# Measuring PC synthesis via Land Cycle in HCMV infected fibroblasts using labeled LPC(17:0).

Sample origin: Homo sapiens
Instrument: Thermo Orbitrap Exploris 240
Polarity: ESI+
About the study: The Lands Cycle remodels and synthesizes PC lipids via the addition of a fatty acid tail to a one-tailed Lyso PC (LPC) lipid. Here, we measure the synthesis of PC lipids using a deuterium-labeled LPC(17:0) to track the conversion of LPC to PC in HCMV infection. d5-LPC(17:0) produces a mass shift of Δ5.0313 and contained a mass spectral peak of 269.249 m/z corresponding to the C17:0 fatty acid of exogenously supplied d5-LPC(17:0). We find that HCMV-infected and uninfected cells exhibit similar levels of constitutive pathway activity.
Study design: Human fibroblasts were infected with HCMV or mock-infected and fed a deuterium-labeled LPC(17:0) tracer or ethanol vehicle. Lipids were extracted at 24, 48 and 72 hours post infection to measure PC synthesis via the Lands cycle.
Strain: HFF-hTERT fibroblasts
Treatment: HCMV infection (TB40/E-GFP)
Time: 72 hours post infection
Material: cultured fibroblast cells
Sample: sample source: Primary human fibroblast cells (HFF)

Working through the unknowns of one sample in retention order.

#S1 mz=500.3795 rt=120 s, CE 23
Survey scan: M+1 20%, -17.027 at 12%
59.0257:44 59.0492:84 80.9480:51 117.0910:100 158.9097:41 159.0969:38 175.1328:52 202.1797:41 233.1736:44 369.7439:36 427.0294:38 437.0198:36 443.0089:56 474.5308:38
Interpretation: Tentative composition C24H54NO9+.

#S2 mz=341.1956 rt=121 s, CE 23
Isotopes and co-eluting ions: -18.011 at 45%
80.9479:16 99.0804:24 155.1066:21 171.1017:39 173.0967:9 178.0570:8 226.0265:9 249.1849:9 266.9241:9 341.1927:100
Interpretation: Possibly a dimer of the ion at 171.1017. Formula candidates: C18H29O6+ (score 0.36, explains 54%).

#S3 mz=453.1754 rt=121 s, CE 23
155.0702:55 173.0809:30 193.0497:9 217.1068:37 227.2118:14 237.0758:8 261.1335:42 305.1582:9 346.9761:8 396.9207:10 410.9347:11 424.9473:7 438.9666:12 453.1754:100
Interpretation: Tentative composition C22H29O10+. (p = 0.78) The spectrum may be mixed.
Structure candidates for C22H28O10 [M+H]+, most likely first: O=C1CCCCC(=O)OCCOCCOC(=O)c2cccc(c2)C(=O)OCCOCCO1 (0.30); O=C1CCCCC(=O)OCCOCCOC(=O)c2ccccc2C(=O)OCCOCCO1 (0.30); something else (0.40)

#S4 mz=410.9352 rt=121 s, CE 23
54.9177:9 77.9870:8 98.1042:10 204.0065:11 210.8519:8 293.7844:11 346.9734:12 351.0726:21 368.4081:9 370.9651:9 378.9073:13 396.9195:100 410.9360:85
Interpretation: Reads as inorganic or metal-containing ion. (p = 0.65) The spectrum may be mixed.

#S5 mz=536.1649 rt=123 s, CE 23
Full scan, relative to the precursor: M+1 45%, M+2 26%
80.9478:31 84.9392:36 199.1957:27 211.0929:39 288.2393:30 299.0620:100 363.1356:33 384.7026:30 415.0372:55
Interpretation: Reads as siloxane background ion. This scan alone may not settle the call. (p = 0.93)

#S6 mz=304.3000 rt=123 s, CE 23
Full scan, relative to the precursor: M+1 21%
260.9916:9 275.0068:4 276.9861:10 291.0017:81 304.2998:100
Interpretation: Tentative composition C21H38N+.

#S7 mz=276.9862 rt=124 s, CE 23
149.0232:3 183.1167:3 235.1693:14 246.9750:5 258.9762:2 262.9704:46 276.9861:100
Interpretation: Reads as inorganic or metal-containing ion. This scan alone may not settle the call. (p = 0.78) The spectrum may be mixed.

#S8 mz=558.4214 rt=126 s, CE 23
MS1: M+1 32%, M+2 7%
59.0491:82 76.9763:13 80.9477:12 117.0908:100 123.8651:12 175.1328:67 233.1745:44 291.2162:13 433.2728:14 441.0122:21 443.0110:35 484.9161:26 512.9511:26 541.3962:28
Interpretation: [M+NH4]+ of C27H56O10, probably PPG (9), CC(O)COC(C)COC(C)COC(C)COC(C)COC(C)COC(C)COC(C)COC(C)CO. Class: Organooxygen compounds. (p = 0.83).
Structure candidates for C27H56O10 [M+NH4]+, most likely first: PPG (9), CC(O)COC(C)COC(C)COC(C)COC(C)COC(C)COC(C)COC(C)COC(C)CO (0.83); something else (0.17)

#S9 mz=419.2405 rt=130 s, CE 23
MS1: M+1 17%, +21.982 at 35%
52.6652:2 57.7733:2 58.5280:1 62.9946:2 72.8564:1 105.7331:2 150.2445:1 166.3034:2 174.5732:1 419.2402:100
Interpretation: Tentative composition C22H36NaO6+. This ion alone may not settle the call.

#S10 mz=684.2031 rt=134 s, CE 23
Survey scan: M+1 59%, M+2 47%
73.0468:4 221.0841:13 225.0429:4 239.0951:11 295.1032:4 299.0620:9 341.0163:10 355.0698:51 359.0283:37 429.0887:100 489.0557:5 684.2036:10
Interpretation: Reads as siloxane background ion. (p = 0.95)

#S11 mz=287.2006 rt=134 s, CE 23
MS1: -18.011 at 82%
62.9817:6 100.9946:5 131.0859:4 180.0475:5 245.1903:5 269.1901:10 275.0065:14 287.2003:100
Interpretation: Neutral losses: H2O to 269.1901, C2H2O to 245.1903. Tentative composition C19H27O2+. This scan alone may not settle the call.

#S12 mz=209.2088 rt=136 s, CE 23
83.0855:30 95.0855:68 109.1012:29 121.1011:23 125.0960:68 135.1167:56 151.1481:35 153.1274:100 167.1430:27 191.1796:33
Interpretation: No annotation. The spectrum may be mixed.

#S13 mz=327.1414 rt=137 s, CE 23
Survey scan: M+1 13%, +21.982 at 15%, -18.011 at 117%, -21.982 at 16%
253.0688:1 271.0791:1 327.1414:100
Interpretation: Neutral losses: C4H8 to 271.0791. Tentative composition C14H24NaO7+. (p = 0.84)

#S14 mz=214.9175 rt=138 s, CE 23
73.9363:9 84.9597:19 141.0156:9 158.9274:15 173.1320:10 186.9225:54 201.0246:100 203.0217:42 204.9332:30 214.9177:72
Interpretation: Reads as inorganic or metal-containing ion. (p = 0.80) The spectrum may be mixed.

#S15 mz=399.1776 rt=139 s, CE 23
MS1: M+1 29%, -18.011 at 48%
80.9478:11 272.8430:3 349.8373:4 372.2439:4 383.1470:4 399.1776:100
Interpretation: Tentative composition C21H28NaO6+. This scan alone may not settle the call.

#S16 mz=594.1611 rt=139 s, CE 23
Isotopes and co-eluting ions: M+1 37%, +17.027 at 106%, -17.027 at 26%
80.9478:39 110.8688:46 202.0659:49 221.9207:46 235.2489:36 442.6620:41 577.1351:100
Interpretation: Neutral losses: NH3 to 577.1351. Tentative composition C30H28NO12+. This scan alone may not settle the call. Much of the strong signal is not assigned to this ion.

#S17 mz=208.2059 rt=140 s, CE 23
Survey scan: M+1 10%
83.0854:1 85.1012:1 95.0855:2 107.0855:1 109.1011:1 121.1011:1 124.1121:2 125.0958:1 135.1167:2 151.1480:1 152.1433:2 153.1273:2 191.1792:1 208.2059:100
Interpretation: Neutral losses: NH3 to 191.1792, C4H8 to 152.1433. Likely formula C14H25N ([M+H]+, ion C14H26N+). (p = 0.87).
Structure candidates for C14H25N [M+H]+, most likely first: tetradec-7-enenitrile, CCCCCCC=CCCCCCC#N (0.10); something else (0.90)

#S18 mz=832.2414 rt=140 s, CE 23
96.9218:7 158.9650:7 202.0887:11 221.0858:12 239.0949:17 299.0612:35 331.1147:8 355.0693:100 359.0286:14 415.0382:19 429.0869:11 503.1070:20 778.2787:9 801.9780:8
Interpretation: Reads as siloxane background ion. This scan alone may not settle the call. (p = 0.93)

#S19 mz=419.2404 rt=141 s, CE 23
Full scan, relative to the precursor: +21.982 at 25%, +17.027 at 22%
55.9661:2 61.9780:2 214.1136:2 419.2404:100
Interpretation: Tentative composition C22H36NaO6+. This ion alone may not settle the call.

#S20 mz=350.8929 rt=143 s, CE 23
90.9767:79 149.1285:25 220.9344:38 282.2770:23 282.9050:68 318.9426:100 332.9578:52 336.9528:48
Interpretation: Reads as inorganic or metal-containing ion. (p = 0.80) The spectrum may be mixed.

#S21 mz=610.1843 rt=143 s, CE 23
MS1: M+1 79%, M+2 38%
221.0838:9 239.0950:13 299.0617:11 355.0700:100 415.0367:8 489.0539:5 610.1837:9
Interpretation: Reads as siloxane background ion. (p = 0.95)

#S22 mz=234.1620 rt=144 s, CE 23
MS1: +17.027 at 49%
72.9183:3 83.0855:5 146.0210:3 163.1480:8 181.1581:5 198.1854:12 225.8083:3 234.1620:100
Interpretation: Neutral losses: HCl to 198.1854. Tentative composition C12H25ClNO+. This scan alone may not settle the call.

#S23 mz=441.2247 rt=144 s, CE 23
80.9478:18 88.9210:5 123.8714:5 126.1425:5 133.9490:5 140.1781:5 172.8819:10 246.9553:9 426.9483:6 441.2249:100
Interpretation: Tentative composition C24H34NaO6+. This scan alone may not settle the call. The spectrum may be mixed.

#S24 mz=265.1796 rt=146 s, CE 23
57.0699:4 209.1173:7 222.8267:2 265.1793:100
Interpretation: Neutral losses: C4H8 to 209.1173. Likely formula C16H24O3 ([M+H]+, ion C16H25O3+). (p = 0.72) The spectrum may be mixed.
Structure candidates for C16H24O3 [M+H]+, most likely first: Methyl 3,5-di-tert-butyl-4-hydroxybenzoate, COC(=O)c1cc(C(C)(C)C)c(O)c(C(C)(C)C)c1 (0.37); 2,2-dimethyl-7-pentyl-3,6,7,8-tetrahydrochromene-4,5-dione, CCCCCC1CC(=O)C2=C(C1)OC(C)(C)CC2=O (0.04); something else (0.59)

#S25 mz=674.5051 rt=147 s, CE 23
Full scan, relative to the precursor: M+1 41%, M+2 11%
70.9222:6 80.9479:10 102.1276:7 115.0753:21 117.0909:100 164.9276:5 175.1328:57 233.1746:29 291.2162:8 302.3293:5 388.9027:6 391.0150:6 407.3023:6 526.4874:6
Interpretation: [M+NH4]+ of C33H68O12; best candidate, uncertain: PPG (11), CC(O)COC(C)COC(C)COC(C)COC(C)COC(C)COC(C)COC(C)COC(C)COC(C)COC(C)CO. Class: Organooxygen compounds. (p = 0.68).
Structure candidates for C33H68O12 [M+NH4]+, most likely first: PPG (11), CC(O)COC(C)COC(C)COC(C)COC(C)COC(C)COC(C)COC(C)COC(C)COC(C)COC(C)CO (0.68); something else (0.32)

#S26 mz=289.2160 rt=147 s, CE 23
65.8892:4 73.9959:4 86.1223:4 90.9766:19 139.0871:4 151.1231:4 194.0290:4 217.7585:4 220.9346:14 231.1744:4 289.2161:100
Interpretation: Tentative composition C19H29O2+. This scan alone may not settle the call. The spectrum may be mixed.

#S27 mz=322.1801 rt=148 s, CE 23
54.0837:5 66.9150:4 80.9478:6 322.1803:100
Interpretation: Tentative composition C21H24NO2+. This scan alone may not settle the call.

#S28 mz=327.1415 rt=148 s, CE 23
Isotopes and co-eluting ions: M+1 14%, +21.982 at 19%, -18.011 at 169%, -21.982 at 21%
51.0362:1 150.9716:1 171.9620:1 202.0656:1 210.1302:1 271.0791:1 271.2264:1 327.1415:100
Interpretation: Neutral losses: C4H8 to 271.0791. Tentative composition C14H24NaO7+. This scan alone may not settle the call.

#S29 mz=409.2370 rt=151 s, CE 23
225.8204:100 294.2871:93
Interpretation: Tentative composition C26H33O4+. This scan alone may not settle the call. The spectrum may be mixed.
